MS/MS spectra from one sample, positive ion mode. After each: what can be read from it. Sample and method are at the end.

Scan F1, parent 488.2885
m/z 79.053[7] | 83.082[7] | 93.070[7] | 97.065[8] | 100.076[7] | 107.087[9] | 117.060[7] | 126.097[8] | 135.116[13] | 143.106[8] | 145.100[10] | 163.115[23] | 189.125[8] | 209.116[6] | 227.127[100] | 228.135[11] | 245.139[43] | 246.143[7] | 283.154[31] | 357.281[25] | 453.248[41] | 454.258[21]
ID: Small ions: 100.076 C5H10NO+, 97.065 C6H9O+, 93.070 C7H9+. No formula scored well. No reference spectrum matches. Retention time: 241 s.

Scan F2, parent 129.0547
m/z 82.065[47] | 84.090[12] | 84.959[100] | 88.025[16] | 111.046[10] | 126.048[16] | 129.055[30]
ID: Tentative composition C6H9O3+. A better scan would help confirm this. Some main peaks are unassigned, so the spectrum may be mixed. Retention time: 127 s.

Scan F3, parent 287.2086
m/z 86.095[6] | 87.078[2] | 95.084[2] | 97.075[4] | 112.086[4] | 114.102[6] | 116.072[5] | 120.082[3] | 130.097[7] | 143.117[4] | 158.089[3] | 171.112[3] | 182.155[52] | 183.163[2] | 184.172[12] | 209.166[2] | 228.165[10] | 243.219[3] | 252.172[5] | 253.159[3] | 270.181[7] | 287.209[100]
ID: Ranked ion formulas (unconfirmed): C13H27N4O3+, score 0.65. Top candidate: [M+H]+ of C13H26N4O3. Under C13H27N4O3+: fragments: 252.172 C13H22N3O2+, 243.219 C12H27N4O+, 182.155 C11H20NO+, 171.112 C8H15N2O2+, 130.097 C5H12N3O+, 120.082 C8H10N+, 114.102 C5H12N3+. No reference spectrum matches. Retention time: 156 s.

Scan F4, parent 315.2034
m/z 81.068[11] | 84.080[6] C5H10N+ | 85.028[4] C4H5O2+ | 85.066[4] C5H9O+ | 86.096[4] C5H12N+ | 95.085[14] C7H11+ | 105.034[20] C7H5O+ | 112.087[7] C5H10N3+ | 116.073[11] | 123.081[8] C8H11O+ | 127.077[3] C7H11O2+ | 141.091[32] C8H13O2+ | 149.060[46] C9H9O2+ | 150.063[5] | 158.095[12] | 175.121[16] | 176.117[4] | 201.112[3] | 237.161[4] C13H21N2O2+ | 268.191[5] | 297.197[5] | 315.204[100] precursor
ID: Tentative composition C14H27N4O4+. Retention time: 165 s.

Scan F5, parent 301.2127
m/z 81.072[5] | 86.060[16] C4H8NO+ | 86.095[4] | 93.071[4] C7H9+ | 95.085[7] C7H11+ | 98.063[4] | 100.075[4] | 112.087[6] | 114.094[5] | 123.117[5] C9H15+ | 139.077[4] | 142.122[100] C8H16NO+ | 143.123[8] | 153.056[5] C8H9O3+ | 155.110[4] | 165.092[4] | 188.091[4] | 197.124[4] | 200.109[4] | 256.190[7] | 283.169[5] | 301.212[14] precursor
ID: Tentative composition C15H29N2O4+. Retention time: 170 s.

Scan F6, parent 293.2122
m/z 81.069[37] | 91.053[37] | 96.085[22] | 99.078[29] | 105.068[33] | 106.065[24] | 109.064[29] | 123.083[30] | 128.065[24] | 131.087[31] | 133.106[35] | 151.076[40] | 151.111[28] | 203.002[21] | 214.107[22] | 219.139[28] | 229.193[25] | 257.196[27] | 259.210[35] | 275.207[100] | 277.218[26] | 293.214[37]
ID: Ion formula C18H29O3+; adduct and structure open. Some main peaks are unassigned, so the spectrum may be mixed. Retention time: 259 s.

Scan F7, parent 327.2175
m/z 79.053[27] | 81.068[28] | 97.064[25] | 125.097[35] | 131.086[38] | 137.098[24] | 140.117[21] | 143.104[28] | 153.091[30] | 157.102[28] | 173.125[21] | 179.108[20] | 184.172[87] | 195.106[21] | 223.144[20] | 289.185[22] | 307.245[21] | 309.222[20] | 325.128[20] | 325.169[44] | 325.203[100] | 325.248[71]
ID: Tentative composition C18H31O5+. Some main peaks are unassigned, so the spectrum may be mixed. Retention time: 184 s.

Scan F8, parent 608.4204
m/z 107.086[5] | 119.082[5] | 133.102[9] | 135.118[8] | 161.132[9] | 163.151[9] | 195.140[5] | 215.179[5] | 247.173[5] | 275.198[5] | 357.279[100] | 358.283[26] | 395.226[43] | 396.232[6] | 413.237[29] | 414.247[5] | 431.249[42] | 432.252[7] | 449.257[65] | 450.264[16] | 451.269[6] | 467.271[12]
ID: Small ions: 135.118 C10H15+, 133.102 C10H13+. No formula scored well. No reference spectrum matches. Retention time: 275 s.

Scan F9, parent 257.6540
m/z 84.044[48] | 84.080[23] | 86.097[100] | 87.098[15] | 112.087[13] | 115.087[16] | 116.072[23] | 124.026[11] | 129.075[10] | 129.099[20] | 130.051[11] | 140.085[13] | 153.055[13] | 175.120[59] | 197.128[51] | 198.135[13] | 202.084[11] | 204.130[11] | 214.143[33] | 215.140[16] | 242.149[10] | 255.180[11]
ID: No formula scored well. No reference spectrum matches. Retention time: 154 s.

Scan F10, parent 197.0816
m/z 81.070[3] | 86.060[2] | 91.057[6] | 95.048[3] | 112.088[9] | 119.052[6] | 125.059[18] | 126.062[3] | 129.982[3] | 136.073[4] | 138.070[3] | 149.058[6] | 151.039[100] C8H7O3+ | 151.078[7] | 152.043[8] | 153.090[5] | 161.102[3] | 170.157[3] | 179.070[33] C10H11O3+ | 180.073[6] | 181.077[4] | 197.082[58] precursor
ID: C10H13O4+; most likely C10H12O4 as [M+H]+. No structure assigned. A better scan would help confirm this. Retention time: 165 s.
Chance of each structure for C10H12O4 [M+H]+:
- beta-Hydroxypropiovanillone, COc1cc(C(=O)CCO)ccc1O 31%
- Ethyl vanillate, CCOC(=O)c1ccc(O)c(OC)c1 7%
- 2,4'-dihydroxy-3'-methoxypropiophenone, COc1cc(C(=O)C(C)O)ccc1O 3%
- other 59%

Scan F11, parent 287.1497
m/z 79.054[6] C6H7+ | 93.071[5] | 107.049[30] C7H7O+ | 110.093[5] | 120.059[7] | 123.043[12] | 128.076[5] | 128.108[100] | 129.111[15] | 135.080[11] C9H11O+ | 152.046[5] | 153.055[7] C8H9O3+ | 154.064[7] | 163.075[22] | 167.071[73] C9H11O3+ | 168.074[8] | 170.119[6] | 193.083[11] | 195.102[44] C11H15O3+ | 211.099[5] | 213.113[42] C11H17O4+ | 242.177[6]
ID: Tentative composition C14H23O6+. Retention time: 164 s.

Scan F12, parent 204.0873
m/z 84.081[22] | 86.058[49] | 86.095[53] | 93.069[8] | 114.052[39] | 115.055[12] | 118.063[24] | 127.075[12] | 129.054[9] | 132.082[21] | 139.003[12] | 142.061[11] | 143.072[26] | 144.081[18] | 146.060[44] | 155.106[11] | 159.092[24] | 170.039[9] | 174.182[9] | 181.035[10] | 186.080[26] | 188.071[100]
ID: Tentative composition C8H14NO5+. Some main peaks are unassigned, so the spectrum may be mixed. Retention time: 155 s.

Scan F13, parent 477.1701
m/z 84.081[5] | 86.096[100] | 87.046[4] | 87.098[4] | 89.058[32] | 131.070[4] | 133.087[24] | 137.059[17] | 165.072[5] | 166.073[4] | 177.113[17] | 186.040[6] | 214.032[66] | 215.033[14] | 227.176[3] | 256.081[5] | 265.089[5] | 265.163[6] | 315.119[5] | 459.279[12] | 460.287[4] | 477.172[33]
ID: Small ions: 86.096 C5H12N+, 84.081 C5H10N+. Often a marker: 86.096 (leucine or isoleucine immonium); isomers are possible. No formula scored well. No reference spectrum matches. Retention time: 168 s.

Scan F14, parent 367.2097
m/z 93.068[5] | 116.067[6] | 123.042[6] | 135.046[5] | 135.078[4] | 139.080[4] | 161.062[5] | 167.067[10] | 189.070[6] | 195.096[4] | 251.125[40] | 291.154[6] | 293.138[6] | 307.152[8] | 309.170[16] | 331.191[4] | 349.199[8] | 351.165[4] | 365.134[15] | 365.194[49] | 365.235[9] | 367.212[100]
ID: Tentative composition C18H32NaO6+. A better scan would help confirm this. Retention time: 184 s.

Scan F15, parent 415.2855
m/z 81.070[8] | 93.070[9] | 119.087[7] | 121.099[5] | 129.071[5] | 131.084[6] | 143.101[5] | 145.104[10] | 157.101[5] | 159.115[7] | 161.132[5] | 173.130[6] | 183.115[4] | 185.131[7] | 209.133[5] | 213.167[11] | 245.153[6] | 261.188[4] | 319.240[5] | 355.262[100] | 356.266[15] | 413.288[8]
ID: C26H39O4+; most likely C26H38O4 as [M+H]+. No structure assigned. Retention time: 271 s.

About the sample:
Sample origin: Homo sapiens
MS platform: maXis
Cesarean delivery: No
Clinical group: rotavirus vaccine responder
Extract: 90% ethanol
Treatment: antibiotic use: <1 week
Material: stool
Dataset: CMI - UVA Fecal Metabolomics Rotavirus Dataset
Keywords: CMI, GNPS, Fecal, Metabolomics
